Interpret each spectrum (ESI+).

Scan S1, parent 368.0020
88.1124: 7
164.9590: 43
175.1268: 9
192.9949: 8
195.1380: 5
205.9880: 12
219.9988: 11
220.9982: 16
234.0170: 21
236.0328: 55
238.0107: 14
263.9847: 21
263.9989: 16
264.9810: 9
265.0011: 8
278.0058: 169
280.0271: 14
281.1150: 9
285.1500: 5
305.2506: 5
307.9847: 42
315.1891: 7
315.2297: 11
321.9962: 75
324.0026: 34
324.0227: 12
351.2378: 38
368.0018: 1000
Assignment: Losses from the precursor: CH2O2 to 321.9962. Candidate ion formulas, none certain: C9H10N3O11S+ (78% of fragment height). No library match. tR 0.5 min.

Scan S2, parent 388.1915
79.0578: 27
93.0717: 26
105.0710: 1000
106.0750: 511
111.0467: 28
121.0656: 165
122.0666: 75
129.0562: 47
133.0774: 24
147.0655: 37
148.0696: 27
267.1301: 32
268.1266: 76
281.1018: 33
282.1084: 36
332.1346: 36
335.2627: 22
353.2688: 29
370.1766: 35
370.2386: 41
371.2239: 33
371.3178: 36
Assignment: By mass alone: 121.0656 C8H9O+, 105.0710 C8H9+. Formula: undetermined. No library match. tR 0.6 min.

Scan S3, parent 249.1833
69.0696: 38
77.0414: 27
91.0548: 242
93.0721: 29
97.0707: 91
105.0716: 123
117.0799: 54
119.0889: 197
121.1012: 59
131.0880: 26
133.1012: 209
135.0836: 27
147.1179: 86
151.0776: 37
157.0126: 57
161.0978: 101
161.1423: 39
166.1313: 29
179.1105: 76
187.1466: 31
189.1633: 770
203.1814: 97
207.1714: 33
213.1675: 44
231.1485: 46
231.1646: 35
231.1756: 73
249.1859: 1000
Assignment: Tentative composition C16H25O2+. The call may need more than this one scan. Estimated probability 0.55. tR 0.6 min.
Annotated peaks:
- 69.0696 = C5H9+
- 91.0548 = C7H7+
- 121.1012 = C9H13+
- 133.1012 = C10H13+
- 147.1179 = C11H15+
- 189.1633 = C14H21+
- 231.1756 = C16H23O+
- 249.1859 = precursor

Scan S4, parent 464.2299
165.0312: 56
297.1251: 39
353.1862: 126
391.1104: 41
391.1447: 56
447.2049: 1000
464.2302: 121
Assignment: Losses from the precursor: NH3 to 447.2049. Candidate ion formulas, none certain: C24H35ClN3O4+ (92% of fragment height). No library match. tR 0.7 min.

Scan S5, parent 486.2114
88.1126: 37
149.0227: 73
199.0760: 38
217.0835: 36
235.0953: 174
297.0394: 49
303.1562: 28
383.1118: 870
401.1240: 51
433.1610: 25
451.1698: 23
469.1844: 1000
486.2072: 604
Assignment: Losses from the precursor: NH3 to 469.1844. Candidate ion formulas, none certain: C19H37NO11P+ (91% of fragment height); C24H33NNaO8+ (91% of fragment height). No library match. tR 1.1 min.

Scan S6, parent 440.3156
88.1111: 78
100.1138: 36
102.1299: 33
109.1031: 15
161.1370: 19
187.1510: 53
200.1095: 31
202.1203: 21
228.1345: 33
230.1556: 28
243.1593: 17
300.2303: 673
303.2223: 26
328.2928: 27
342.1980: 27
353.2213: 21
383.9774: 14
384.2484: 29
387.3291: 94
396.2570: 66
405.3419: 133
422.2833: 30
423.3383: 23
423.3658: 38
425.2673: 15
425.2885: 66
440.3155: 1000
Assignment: Tentative composition C28H42NO3+. Estimated probability 0.54. tR 1.5 min.
Annotated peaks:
- 88.1111 = C5H14N+
- 230.1556 = C15H20NO+
- 300.2303 = C20H30NO+
- 440.3155 = precursor

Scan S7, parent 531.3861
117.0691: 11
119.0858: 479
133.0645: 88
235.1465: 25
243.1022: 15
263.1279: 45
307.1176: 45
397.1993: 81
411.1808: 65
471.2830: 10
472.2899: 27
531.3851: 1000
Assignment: Ion C27H56NaO8+, likely [M+Na]+ of C27H56O8; structure open. Class: Organooxygen compounds. Another ion of the same compound would help confirm this. Estimated probability 0.86. tR 2.0 min.
Annotated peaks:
- 119.0858 = C9H11+
- 133.0645 = C9H9O+
- 531.3851 = precursor

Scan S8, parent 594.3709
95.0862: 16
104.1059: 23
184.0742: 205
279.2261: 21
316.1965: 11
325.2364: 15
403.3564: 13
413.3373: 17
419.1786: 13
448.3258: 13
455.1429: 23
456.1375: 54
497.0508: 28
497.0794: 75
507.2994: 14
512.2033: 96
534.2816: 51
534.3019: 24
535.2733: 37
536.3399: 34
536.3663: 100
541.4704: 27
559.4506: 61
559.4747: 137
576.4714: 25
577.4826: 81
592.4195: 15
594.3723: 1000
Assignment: By mass alone: 95.0862 C7H11+. Formula: undetermined. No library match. tR 2.1 min.

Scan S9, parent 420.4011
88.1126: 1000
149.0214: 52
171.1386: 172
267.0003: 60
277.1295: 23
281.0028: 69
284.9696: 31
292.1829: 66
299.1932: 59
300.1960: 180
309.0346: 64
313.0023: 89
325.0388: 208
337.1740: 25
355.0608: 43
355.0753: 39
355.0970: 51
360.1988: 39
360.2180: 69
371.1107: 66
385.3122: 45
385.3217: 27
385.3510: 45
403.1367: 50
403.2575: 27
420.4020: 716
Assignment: By mass alone: 171.1386 C10H19O2+, 88.1126 C5H14N+. Formula: undetermined. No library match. tR 2.2 min.

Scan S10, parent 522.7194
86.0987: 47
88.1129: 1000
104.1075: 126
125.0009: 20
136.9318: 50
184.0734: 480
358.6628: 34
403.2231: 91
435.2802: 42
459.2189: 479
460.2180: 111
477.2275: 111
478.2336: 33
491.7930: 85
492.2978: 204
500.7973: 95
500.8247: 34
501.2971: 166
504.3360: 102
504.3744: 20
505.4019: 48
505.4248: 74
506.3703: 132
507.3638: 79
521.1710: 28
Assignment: By mass alone: 104.1075 C5H14NO+, 88.1129 C5H14N+. Formula: undetermined. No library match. tR 2.4 min.

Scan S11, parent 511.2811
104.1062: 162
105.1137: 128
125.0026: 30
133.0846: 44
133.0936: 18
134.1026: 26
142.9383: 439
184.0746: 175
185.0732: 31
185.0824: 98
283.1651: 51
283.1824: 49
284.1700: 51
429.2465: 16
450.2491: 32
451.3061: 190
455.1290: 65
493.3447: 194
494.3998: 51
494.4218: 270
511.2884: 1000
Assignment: By mass alone: 105.1137 C3H13N4+, 104.1062 C5H14NO+. Possible markers: 104.1062 (choline). Formula: undetermined. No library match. tR 2.9 min.

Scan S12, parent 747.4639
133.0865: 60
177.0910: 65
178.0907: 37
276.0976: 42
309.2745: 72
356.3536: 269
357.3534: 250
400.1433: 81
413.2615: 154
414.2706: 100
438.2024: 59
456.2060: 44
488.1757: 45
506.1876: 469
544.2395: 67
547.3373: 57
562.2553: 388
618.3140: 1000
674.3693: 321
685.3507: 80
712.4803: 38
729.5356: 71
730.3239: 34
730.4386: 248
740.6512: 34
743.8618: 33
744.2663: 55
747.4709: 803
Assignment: Losses from the precursor: NH3 to 730.4386. By mass alone: 133.0865 C6H13O3+. Candidate ion formulas, none certain: C37H68ClN4O9+ (81% of fragment height). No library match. tR 3.5 min.

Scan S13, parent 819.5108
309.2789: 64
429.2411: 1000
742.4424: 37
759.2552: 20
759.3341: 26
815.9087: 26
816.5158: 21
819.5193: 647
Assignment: Tentative composition C44H77NaO10P+. Another ion of the same compound would help confirm this. Estimated probability 0.68. tR 3.7 min.
Annotated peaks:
- 309.2789 = C20H37O2+
- 819.5193 = precursor

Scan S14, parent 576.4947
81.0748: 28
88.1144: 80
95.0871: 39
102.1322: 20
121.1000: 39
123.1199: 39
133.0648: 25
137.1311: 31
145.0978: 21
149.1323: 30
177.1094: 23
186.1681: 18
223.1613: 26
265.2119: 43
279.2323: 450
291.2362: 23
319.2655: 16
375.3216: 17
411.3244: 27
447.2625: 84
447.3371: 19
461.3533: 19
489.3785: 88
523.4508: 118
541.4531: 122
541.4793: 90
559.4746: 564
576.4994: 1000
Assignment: By mass alone: 149.1323 C11H17+. Candidate ion formulas, none certain: C36H66NO4+ (44% of fragment height). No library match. tR 3.9 min.

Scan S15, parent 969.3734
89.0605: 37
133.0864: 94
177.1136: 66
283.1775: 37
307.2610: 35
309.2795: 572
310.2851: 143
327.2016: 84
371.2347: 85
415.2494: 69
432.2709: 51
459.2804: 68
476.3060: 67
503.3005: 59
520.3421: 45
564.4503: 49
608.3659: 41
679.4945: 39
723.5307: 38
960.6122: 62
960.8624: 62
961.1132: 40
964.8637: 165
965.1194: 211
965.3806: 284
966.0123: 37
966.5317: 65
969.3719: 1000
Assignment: By mass alone: 133.0864 C6H13O3+, 89.0605 C4H9O2+. Possible markers: 133.0864 (polyethylene glycol unit). Formula: undetermined. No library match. tR 4.3 min.

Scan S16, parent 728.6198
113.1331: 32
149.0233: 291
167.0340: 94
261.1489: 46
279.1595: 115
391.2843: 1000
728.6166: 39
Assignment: Candidate ion formulas, none certain: C46H82NO5+ (96% of fragment height). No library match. tR 4.5 min.

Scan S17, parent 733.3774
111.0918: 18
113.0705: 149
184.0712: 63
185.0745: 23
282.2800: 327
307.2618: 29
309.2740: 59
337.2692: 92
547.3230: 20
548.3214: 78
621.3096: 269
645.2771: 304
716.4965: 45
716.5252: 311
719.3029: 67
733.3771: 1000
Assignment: By mass alone: 113.0705 C5H9N2O+, 111.0918 C6H11N2+. Formula: undetermined. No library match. tR 4.7 min.

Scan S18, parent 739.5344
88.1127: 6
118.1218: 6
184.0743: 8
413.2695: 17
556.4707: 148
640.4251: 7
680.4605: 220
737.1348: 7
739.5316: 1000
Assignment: Ion C39H77N2NaO7P+, likely [M+Na]+ of C39H77N2O7P; structure open. Estimated probability 0.94. tR 5.0 min.
Annotated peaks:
- 680.4605 = C36H68NNaO7P+
- 739.5316 = precursor

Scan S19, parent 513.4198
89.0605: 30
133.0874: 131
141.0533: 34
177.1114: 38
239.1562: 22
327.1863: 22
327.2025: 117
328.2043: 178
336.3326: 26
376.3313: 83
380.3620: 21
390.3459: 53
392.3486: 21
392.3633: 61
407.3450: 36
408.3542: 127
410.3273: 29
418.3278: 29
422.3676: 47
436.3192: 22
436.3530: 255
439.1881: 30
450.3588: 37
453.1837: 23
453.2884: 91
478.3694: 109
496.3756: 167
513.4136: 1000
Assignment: By mass alone: 89.0605 C4H9O2+. Formula: undetermined. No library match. tR 5.0 min.

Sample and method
Sample origin: Rattus norvegicus
Treatment: untrained control
Method: RP LC-QTOF
Material: plasma
Time: 4 week of age
Strain: high capacity runner (HCR)
Sex: Male
Study: Metabolomics Workbench ST000759 - GNPS - Age and exercise effect on metabolomics in rats
Accession: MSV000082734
